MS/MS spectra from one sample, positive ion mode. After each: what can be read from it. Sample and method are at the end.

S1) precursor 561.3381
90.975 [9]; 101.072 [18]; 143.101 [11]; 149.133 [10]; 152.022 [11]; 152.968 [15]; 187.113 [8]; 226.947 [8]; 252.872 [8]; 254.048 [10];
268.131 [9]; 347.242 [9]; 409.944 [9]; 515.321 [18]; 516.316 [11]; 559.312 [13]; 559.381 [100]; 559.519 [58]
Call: Mass differences fit CH3NO to 516.316. Low-mass fragments fit 149.133 C11H17+. Retention time: 571 s.

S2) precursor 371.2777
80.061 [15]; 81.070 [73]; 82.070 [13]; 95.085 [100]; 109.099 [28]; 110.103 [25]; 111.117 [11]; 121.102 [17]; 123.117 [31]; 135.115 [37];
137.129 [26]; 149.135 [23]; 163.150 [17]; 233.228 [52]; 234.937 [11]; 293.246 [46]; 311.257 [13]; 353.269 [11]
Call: Best ion formula, uncertain: C21H39O5+. A better scan would help confirm this. Estimated probability 0.82. Retention time: 413 s.
Peaks: 81.070 C6H9+; 95.085 C7H11+; 111.117 C8H15+; 121.102 C9H13+; 123.117 C9H15+; 233.228 C17H29+; 293.246 C19H33O2+ (loss of C2H6O3); 311.257 C19H35O3+ (loss of C2H4O2); 353.269 C21H37O4+ (loss of H2O)

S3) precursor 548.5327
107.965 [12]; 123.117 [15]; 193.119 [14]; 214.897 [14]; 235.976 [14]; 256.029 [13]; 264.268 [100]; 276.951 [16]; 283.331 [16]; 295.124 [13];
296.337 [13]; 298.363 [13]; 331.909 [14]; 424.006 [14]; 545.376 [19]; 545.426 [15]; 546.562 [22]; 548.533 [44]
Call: Low-mass fragments fit 123.117 C9H15+. Retention time: 628 s.

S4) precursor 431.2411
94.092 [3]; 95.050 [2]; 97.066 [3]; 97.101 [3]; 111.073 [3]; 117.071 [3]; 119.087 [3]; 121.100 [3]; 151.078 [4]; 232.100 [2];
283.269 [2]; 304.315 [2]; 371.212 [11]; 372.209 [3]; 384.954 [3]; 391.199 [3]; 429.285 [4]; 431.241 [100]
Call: Best ion formula, uncertain: C23H36NaO6+. Retention time: 396 s.

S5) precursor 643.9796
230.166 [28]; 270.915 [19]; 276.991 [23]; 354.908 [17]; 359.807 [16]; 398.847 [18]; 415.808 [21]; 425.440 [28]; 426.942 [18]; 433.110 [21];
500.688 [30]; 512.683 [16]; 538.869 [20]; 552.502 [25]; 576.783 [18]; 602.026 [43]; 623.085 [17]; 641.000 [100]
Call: Likely inorganic or metal-containing ion. Estimated probability 0.65. Retention time: 121 s.

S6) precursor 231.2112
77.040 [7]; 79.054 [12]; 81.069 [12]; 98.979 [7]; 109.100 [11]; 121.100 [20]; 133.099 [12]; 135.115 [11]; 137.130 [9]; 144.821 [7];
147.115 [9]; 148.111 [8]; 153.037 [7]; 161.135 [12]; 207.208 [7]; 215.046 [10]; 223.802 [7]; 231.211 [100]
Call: Best ion formula, uncertain: C17H27+. Retention time: 328 s.

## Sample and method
Source: Homo sapiens
MS platform: impact
Preparation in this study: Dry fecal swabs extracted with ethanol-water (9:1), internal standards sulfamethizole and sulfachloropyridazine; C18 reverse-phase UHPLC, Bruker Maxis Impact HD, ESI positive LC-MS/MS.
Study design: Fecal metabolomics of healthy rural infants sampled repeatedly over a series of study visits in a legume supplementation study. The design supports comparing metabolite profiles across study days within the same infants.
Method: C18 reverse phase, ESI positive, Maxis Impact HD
Clinical group: healthy
Extract: ethanol-water (9:1)
Material: feces
Time: day 12
Project: Malawi Legume Study
Repository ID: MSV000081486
